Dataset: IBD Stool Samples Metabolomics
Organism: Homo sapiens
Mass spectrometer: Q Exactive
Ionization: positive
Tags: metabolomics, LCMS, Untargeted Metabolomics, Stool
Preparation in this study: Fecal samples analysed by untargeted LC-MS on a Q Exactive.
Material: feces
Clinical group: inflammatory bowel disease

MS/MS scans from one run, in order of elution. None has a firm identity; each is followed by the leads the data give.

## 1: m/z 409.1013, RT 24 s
strong (>30%): 84.0809 [C5H10N+] 120.0811 [C8H10N+] 129.1024 [C6H13N2O+] 130.0866 [C6H12NO2+] 147.1131 [C6H15N2O2+] 159.1493 [C8H19N2O+] 263.1027 [C13H15N2O4+ (C3H7KO4 lost)] 307.0602 373.1436 409.1002 [C16H22KN2O8+ (precursor)]
medium (5-30%): 70.0655 [C4H8N+] 72.0811 [C4H10N+] 84.0446 [C4H6NO+] 86.0966 [C5H12N+] 110.0601 [C6H8NO+] 110.0714 114.0664 120.0447 [C7H6NO+] 128.0708 [C6H10NO2+] 167.0819 [C8H11N2O2+] 173.1290 [C8H17N2O2+] 235.1080 [C12H15N2O3+ (C4H7KO5 lost)] 245.0922 [C13H13N2O3+ (C3H9KO5 lost)] 262.1402 264.1066 292.1653 325.0703 [C13H18KO7+ (C3H4N2O lost)] 374.1467
Call: Ion C16H22KN2O8+, likely [M+K]+ of C16H22N2O8; structure open. This ion alone may not settle the call. Estimated probability 0.87.

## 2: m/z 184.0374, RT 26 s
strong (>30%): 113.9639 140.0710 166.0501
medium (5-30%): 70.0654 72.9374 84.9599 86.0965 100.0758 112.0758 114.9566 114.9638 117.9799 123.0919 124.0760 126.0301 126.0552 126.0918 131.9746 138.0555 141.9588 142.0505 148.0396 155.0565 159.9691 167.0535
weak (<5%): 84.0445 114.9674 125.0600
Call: Ion formula probably C9H7NNaO2+. This ion alone may not settle the call. Some main peaks are unassigned, so the spectrum may be mixed.

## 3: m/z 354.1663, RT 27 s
strong (>30%): 84.0809 [C5H10N+] 130.0866 [C6H12NO2+] 173.1288 [C8H17N2O2+ (C8H7NO4 lost)] 354.1667 [C16H24N3O6+ (precursor)]
medium (5-30%): 70.0655 [C4H8N+] 85.0843 86.0965 [C5H12N+] 110.0966 [C7H12N+] 112.1122 [C7H14N+] 120.0446 [C7H6NO+] 127.1233 [C7H15N2+] 131.0901 136.0761 [C8H10NO+] 156.1020 [C8H14NO2+ (C8H10N2O4 lost)] 174.1321 247.1082 [C13H15N2O3+ (C3H9NO3 lost)] 291.1341 [C15H19N2O4+ (CH5NO2 lost)]
weak (<5%): 58.0657 72.0811 110.0715 [C5H8N3+] 128.0707 [C6H10NO2+] 128.1075 [C7H14NO+] 129.1026 162.0552 [C9H8NO2+ (C7H16N2O4 lost)] 183.1133 207.1133 263.1036 265.1191 [C13H17N2O4+ (C3H7NO2 lost)]
Call: Ion formula probably C16H24N3O6+. Estimated probability 0.70.

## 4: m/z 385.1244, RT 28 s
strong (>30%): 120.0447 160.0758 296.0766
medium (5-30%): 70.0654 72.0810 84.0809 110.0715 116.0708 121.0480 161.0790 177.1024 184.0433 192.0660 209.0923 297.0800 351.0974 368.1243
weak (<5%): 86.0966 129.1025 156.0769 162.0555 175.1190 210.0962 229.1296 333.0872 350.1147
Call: Low-mass fragments fit 116.0708 C5H10NO2+, 110.0715 C5H8N3+, 84.0809 C5H10N+, 72.0810 C4H10N+, 70.0654 C4H8N+. Often a marker: 110.0715 (histidine immonium); isomers are possible. No confident formula. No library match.

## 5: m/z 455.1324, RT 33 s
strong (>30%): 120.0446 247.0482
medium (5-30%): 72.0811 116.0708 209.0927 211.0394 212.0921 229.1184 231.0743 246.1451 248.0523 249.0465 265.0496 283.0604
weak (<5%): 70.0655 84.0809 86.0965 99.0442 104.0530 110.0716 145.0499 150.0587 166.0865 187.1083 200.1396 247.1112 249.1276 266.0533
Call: Low-mass fragments fit 116.0708 C5H10NO2+, 72.0811 C4H10N+. No confident formula. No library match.

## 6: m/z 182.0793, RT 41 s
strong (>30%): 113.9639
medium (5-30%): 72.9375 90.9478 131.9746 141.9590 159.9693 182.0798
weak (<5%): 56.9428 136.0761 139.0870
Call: The ion is C7H13NNaO3+. This ion alone may not settle the call. Some main peaks are unassigned, so the spectrum may be mixed.

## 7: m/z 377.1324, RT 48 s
strong (>30%): 377.1322 [C16H22N2NaO7+ (precursor)]
medium (5-30%): 86.0965 [C5H12N+] 120.0447 [C7H6NO+] 127.0367 [C4H8NaO3+] 212.0229 226.0688 [C8H13NNaO5+ (C8H9NO2 lost)] 259.0690 [C11H12N2NaO4+ (C5H10O3 lost)] 266.1023 [C13H16NO5+ (C3H6NNaO2 lost)] 273.0846 [C12H14N2NaO4+ (C4H8O3 lost)] 288.0843 [C13H15NNaO5+ (C3H7NO2 lost)]
weak (<5%): 64.9507 70.0653 [C4H8N+] 72.0812 [C4H10N+] 73.0057 84.0808 [C5H10N+] 108.9888 143.0319 [C4H8NaO4+] 178.0530 181.1374 182.1289 185.1652 193.0875 269.1309 274.0886 293.1502 [C15H21N2O4+ (CHNaO3 lost)] 299.0643 319.0389 349.0704
Call: Ion C16H22N2NaO7+, likely [M+Na]+ of C16H22N2O7; structure open. This ion alone may not settle the call. Estimated probability 0.75.

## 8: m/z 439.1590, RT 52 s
strong (>30%): 231.0742 [C10H12N2NaO3+]
medium (5-30%): 81.0337 [C5H5O+] 120.0447 [C7H6NO+] 232.0779
weak (<5%): 72.0811 86.0966 [C5H12N+] 209.0923 231.1704
Call: Ion formula probably C20H24N4NaO6+. This ion alone may not settle the call. Estimated probability 0.54.

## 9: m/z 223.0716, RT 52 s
strong (>30%): 120.0447 [C7H6NO+ (C3H5NO3 lost)] 120.0811 [C8H10N+ (C2HNO4 lost)]
medium (5-30%): 121.0480 166.0865 177.0662 [C9H9N2O2+ (CH2O2 lost)] 177.1026 206.0817
weak (<5%): 113.9639 121.0846 134.0604 [C8H8NO+ (C2H3NO3 lost)] 155.9749 167.0897 177.9569 200.9731
Call: Ion C10H11N2O4+, likely [M+H]+ of C10H10N2O4; structure open. Estimated probability 0.79.

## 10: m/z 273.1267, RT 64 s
strong (>30%): 273.1269 [C12H21N2O3S+ (precursor)]
medium (5-30%): 70.0656 [C4H8N+] 72.0811 [C4H10N+] 86.0967 [C5H12N+ (C7H9NO3S lost)] 116.0711 [C5H10NO2+ (C7H11NOS lost)] 129.1028 [C6H13N2O+ (C6H8O2S lost)] 178.1234 [C11H16NO+ (CH5NO2S lost)] 179.1188 [C10H15N2O+ (C2H6O2S lost)] 208.0608 227.1212 [C11H19N2OS+ (CH2O2 lost)] 257.0597 257.0922
weak (<5%): 68.8853 68.9673 84.0809 [C5H10N+ (C7H11NO3S lost)] 95.1075 101.0498 104.0975 120.0810 [C8H10N+ (C4H11NO3S lost)] 130.0505 [C5H8NO3+ (C7H13NS lost)] 142.1793 143.0819 [C6H11N2O2+ (C6H10OS lost)] 148.8913 233.0010 237.0759 262.0526
Call: Ion formula probably C12H21N2O3S+. Estimated probability 0.68.

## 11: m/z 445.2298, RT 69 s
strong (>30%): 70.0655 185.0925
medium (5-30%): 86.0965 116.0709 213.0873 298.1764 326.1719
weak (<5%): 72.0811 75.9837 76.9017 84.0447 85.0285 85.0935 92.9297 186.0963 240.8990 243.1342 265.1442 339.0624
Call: Low-mass fragments fit 116.0709 C5H10NO2+, 86.0965 C5H12N+, 70.0655 C4H8N+. Often a marker: 70.0655 (proline immonium); isomers are possible. Candidate ion formulas, none certain: C19H33N4O8+ (score 0.34, explains 77%). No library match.

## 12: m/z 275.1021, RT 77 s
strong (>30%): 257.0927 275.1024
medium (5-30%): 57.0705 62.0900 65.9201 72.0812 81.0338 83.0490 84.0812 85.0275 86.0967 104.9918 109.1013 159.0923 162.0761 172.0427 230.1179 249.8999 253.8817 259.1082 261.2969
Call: Precursor loses H2O to 257.0927. Candidate ion formulas, none certain: C14H15N2O4+ (score 0.76, explains 62%). The first would be C14H14N2O4 as [M+H]+. If C14H15N2O4+: assigned ions: 257.0927 C14H13N2O3+, 159.0923 C10H11N2+, 84.0812 C5H10N+, 83.0490 C5H7O+, 81.0338 C5H5O+, 72.0812 C4H10N+, 57.0705 C4H9+. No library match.

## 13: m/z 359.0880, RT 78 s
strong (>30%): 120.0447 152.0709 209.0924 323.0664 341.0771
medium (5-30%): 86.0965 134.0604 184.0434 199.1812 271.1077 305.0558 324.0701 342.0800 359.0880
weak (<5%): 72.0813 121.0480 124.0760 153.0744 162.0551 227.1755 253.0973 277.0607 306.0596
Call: Precursor loses H2O to 341.0771, 2 H2O to 323.0664, 3 H2O to 305.0558. Candidate ion formulas, none certain: C17H15N2O7+ (score 0.90, explains 77%). The first would be C17H14N2O7 as [M+H]+. If C17H15N2O7+: fragment formulas: 341.0771 C17H13N2O6+, 323.0664 C17H11N2O5+, 305.0558 C17H9N2O4+, 271.1077 C15H15N2O3+, 152.0709 C8H10NO2+, 134.0604 C8H8NO+, 120.0447 C7H6NO+. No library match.

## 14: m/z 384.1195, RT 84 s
strong (>30%): 348.0982 [C19H14N3O4+ (2 H2O lost)] 366.1088 [C19H16N3O5+ (H2O lost)] 384.1194 [C19H18N3O6+ (precursor)]
medium (5-30%): 276.0770 [C16H10N3O2+ (C3H8O4 lost)] 306.0872 [C17H12N3O3+ (C2H6O3 lost)] 338.1138 [C18H16N3O4+ (CH2O2 lost)] 349.1017 367.1120
weak (<5%): 193.0615 250.0976 [C15H12N3O+ (C4H6O5 lost)] 277.0808 294.0876 295.0720
Call: Ion C19H18N3O6+, likely [M+H]+ of C19H17N3O6; structure open. Estimated probability 0.81.

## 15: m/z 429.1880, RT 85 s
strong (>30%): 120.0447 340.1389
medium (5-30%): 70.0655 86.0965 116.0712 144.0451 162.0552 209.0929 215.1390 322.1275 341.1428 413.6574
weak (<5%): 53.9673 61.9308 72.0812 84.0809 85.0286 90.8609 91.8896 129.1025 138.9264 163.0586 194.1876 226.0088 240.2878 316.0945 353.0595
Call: Low-mass fragments fit 116.0712 C5H10NO2+, 86.0965 C5H12N+, 70.0655 C4H8N+. Candidate ion formulas, none certain: C19H29N2O9+ (score 0.10, explains 75%). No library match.

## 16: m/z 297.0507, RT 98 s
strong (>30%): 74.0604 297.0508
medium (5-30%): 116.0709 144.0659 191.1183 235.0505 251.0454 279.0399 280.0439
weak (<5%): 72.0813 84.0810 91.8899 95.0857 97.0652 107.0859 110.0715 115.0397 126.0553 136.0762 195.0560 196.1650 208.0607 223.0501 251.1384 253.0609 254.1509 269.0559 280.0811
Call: Ion formula probably C15H9N2O5+.

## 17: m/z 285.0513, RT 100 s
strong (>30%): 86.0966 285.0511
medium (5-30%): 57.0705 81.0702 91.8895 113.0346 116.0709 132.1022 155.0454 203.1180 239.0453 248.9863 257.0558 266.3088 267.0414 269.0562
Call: Precursor loses CH2O2 to 239.0453. Low-mass fragments fit 113.0346 C4H5N2O2+, 81.0702 C6H9+, 57.0705 C4H9+. No confident formula. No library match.

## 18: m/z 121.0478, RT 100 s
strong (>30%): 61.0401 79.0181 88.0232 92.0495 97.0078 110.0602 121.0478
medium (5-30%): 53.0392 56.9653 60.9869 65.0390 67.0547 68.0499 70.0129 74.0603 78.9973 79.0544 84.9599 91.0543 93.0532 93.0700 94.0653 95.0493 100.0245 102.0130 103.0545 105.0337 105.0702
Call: No confident formula. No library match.

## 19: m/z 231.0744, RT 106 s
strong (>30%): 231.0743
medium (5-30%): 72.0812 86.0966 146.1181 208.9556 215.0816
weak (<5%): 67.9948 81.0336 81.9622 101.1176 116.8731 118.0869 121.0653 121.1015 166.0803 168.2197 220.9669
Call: Low-mass fragments fit 121.0653 C8H9O+, 118.0869 C5H12NO2+, 81.0336 C5H5O+, 72.0812 C4H10N+. No confident formula. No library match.
